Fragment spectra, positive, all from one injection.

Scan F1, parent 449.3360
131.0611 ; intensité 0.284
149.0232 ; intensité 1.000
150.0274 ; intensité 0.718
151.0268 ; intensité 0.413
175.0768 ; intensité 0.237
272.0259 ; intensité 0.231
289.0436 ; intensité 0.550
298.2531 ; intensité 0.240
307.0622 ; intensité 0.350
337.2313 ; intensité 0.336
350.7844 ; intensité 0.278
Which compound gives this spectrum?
Best ion formula, uncertain: C26H45N2O4+. tR 29.5 min.

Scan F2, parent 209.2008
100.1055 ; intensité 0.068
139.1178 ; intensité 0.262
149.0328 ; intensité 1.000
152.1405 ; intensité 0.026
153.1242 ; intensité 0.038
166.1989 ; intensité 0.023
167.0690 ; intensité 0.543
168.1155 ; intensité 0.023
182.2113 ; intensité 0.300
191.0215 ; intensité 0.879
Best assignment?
Ion formula C13H25N2+; adduct and structure open. This scan alone may not settle the call. Much of the strong signal is not assigned to this ion. tR 29.4 min.

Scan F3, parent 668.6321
313.3498 ; intensité 0.037
369.3397 ; intensité 1.000 <C26H43N+•>
651.6727 ; intensité 0.081
Identity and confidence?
Best ion formula, uncertain: C45H82NO2+. Estimated probability 0.71. tR 29.0 min.

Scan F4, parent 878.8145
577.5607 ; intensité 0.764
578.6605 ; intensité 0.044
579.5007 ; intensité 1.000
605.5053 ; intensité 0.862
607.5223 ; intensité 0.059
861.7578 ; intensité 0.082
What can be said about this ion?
Ion formula C55H108NO6+; adduct and structure open. This scan alone may not settle the call. tR 28.7 min.

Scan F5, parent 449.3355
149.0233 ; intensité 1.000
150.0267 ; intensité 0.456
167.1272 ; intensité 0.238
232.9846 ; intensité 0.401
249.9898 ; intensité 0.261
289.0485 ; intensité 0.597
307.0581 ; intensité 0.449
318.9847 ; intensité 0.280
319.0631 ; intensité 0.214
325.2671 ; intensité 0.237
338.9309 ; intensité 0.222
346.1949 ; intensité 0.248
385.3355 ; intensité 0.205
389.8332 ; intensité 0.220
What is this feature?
Best ion formula, uncertain: C26H45N2O4+. This scan alone may not settle the call. tR 28.9 min.

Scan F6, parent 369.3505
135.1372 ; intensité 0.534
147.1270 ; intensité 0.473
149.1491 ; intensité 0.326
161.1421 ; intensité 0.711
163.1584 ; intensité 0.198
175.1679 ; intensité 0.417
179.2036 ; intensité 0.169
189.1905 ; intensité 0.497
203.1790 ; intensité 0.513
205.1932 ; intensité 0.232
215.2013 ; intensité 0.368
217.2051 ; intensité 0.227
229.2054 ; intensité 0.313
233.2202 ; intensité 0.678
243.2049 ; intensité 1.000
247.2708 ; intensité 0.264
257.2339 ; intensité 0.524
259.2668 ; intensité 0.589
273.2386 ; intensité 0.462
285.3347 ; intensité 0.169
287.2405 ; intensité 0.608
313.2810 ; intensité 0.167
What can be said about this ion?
Best ion formula, uncertain: C27H45+. This scan alone may not settle the call. Much of the strong signal is not assigned to this ion. tR 28.6 min.

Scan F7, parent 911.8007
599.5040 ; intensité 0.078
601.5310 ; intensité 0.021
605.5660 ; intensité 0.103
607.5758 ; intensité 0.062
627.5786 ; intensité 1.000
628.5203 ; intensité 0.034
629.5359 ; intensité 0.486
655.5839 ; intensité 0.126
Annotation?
Ion formula C57H108NaO6+; adduct and structure open. This scan alone may not settle the call. tR 29.2 min.

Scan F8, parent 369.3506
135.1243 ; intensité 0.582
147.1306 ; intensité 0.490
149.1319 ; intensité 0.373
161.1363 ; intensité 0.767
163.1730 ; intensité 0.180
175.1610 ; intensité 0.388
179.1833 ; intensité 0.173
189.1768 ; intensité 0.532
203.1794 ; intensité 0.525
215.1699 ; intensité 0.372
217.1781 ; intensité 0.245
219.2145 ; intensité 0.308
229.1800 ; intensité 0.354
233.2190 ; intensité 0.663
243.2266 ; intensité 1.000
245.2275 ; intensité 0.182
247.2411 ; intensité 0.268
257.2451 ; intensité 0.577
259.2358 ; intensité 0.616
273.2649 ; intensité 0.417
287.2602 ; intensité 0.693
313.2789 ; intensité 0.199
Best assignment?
Best ion formula, uncertain: C27H45+. This scan alone may not settle the call. Much of the strong signal is not assigned to this ion. tR 29.3 min.

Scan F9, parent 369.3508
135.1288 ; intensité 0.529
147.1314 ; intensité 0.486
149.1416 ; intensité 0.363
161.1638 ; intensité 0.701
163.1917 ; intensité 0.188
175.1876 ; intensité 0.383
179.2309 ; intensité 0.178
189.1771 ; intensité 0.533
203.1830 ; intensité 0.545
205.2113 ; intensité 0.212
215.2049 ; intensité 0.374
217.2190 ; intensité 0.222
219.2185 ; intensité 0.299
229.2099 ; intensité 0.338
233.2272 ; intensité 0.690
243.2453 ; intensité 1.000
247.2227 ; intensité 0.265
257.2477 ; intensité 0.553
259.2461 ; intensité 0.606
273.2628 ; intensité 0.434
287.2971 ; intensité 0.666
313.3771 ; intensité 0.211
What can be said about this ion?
Ion formula C27H45+; adduct and structure open. This scan alone may not settle the call. Much of the strong signal is not assigned to this ion. tR 29.5 min.

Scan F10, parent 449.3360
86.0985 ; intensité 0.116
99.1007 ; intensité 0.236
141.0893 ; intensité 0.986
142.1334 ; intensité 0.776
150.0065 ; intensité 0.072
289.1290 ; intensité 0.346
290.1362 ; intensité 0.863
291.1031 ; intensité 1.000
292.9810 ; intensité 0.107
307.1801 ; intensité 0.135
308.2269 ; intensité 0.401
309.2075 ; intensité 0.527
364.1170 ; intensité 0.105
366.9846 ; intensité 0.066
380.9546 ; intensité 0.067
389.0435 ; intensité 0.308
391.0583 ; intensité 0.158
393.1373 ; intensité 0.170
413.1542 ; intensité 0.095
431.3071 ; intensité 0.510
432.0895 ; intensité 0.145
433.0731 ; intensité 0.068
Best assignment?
Best ion formula, uncertain: C26H45N2O4+. This scan alone may not settle the call. Much of the strong signal is not assigned to this ion. tR 29.5 min.

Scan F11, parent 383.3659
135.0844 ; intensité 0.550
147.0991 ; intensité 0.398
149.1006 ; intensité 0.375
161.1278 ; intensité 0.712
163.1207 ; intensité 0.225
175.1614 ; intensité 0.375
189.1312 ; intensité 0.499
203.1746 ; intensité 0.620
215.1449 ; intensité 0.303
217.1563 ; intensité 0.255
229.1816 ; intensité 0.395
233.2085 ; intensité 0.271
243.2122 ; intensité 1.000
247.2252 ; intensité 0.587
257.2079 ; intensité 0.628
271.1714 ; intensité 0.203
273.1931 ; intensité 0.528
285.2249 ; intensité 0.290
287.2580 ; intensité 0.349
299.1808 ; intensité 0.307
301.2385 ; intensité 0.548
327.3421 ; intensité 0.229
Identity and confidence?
Ion formula C28H47+; adduct and structure open. This scan alone may not settle the call. Much of the strong signal is not assigned to this ion. tR 28.7 min.

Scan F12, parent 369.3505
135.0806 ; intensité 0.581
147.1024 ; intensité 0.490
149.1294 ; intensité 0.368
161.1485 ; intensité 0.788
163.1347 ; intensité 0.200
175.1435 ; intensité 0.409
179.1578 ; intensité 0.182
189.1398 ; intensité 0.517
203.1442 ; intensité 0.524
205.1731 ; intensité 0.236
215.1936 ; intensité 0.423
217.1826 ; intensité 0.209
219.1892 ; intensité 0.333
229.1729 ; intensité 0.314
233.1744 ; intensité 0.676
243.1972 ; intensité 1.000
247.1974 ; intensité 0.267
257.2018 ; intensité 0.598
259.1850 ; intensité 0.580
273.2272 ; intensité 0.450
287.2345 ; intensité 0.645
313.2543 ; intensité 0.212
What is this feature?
Ion formula C27H45+; adduct and structure open. This scan alone may not settle the call. Much of the strong signal is not assigned to this ion. tR 28.7 min.

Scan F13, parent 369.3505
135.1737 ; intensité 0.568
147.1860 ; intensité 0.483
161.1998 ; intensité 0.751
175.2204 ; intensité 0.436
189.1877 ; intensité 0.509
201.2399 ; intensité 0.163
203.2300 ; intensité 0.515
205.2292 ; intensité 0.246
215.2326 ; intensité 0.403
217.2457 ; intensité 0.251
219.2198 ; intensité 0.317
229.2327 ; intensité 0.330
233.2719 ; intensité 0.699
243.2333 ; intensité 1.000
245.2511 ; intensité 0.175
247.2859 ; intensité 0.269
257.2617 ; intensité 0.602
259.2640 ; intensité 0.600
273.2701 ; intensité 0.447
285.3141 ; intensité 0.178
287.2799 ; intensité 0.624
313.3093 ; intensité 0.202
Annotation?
Best ion formula, uncertain: C27H45+. This scan alone may not settle the call. Much of the strong signal is not assigned to this ion. tR 28.9 min.

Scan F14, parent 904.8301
575.5060 ; intensité 0.025
577.5181 ; intensité 0.049 <C37H69O4+>
579.5176 ; intensité 0.051
603.6355 ; intensité 0.582
605.5115 ; intensité 1.000 <C38H69O5+>
607.4971 ; intensité 0.191
631.5307 ; intensité 0.081
887.7261 ; intensité 0.085
Which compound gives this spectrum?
Likely formula C57H106O6 ([M+NH4]+, ion C57H110NO6+). Estimated probability 0.71. tR 28.7 min.

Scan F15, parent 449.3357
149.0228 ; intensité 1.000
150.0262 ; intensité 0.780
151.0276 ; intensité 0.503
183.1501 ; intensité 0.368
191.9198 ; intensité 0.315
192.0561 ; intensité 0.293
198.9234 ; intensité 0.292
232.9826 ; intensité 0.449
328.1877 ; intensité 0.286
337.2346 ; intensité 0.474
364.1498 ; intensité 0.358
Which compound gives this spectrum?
Best ion formula, uncertain: C26H45N2O4+. tR 29.4 min.

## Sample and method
Organism: Homo sapiens
This injection: material: plasma; extract: modified Folch chloroform/methanol; method: LC-MS positive mode, Orbitrap Velos, CSH column
Data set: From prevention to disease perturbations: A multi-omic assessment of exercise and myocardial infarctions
